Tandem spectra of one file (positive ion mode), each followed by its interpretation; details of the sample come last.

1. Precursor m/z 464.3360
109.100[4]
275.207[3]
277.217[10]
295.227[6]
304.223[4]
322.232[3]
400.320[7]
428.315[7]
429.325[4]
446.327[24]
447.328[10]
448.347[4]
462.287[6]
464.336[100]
Ion formula probably C27H46NO5+. Estimated probability 0.57. Retention time: 423 s.
Peak assignments: 109.100 C8H13+ | 277.217 C18H29O2+ | 295.227 C18H31O3+ | 400.320 C26H42NO2+ (CH2O2 + H2O lost) | 428.315 C27H42NO3+ (2 H2O lost) | 429.325 C27H43NO3+• | 446.327 C27H44NO4+ (H2O lost) | 464.336 C27H46NO5+ precursor
Structure candidates for C27H45NO5 [M+H]+, most likely first: CC1CCC2N(C1)CC1C(C(O)CC3(O)C1CC1C3CC(O)C3CC(O)CCC31C)C2(C)O (0.29) | not listed (0.71)

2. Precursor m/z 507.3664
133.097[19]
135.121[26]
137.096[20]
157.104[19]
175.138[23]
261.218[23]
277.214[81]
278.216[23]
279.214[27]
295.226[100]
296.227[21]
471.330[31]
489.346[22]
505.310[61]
Unassigned. Retention time: 427 s.

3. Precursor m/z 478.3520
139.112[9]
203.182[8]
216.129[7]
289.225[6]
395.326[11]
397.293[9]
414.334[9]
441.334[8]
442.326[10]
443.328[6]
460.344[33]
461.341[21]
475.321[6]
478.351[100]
Losses from the precursor: CH2O2 + H2O to 414.334. Retention time: 436 s.

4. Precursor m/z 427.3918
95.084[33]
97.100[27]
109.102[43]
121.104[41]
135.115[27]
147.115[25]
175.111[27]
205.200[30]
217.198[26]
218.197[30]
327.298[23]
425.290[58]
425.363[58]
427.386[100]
Fragments with one fitting formula: 109.102 C8H13+. Retention time: 543 s.

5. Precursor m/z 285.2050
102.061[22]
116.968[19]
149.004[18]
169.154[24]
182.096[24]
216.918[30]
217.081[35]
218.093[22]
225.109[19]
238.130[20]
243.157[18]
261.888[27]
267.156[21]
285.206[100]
Losses from the precursor: C3H6 to 243.157. Retention time: 589 s.

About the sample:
Listed for the study as a whole: Homo sapiens, environmental samples
Acquired on: maXis
Preparation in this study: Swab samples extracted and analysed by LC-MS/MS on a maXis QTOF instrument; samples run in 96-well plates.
Material: house floor surface
Data set: Amazon skin and environmental samples
Repository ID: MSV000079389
